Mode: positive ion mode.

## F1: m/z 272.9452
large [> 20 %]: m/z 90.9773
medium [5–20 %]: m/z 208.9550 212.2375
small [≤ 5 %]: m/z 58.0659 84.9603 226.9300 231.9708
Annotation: Likely inorganic or metal-containing ion. It comes off at 1213 s.

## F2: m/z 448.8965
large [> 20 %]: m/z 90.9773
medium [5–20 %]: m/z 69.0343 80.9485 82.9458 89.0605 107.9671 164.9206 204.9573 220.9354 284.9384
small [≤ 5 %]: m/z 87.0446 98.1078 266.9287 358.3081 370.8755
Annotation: Likely inorganic or metal-containing ion. It comes off at 1214 s.

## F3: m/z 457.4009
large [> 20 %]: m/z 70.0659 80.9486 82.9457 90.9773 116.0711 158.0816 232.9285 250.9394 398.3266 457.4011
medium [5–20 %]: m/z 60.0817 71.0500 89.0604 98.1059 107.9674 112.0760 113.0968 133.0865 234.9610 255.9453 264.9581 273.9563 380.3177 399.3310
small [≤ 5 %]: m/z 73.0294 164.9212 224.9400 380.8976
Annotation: Small ions: 158.0816 C7H12NO3+, 116.0711 C5H10NO2+, 113.0968 C7H13O+, 89.0604 C4H9O2+, 70.0659 C4H8N+. No formula scored well. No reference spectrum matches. It comes off at 1257 s.

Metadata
Source: Mus musculus
Mass spectrometer: Q Exactive Plus
Strain: Neuro-2a
Treatment: imidacloprid
Material: cells
Project: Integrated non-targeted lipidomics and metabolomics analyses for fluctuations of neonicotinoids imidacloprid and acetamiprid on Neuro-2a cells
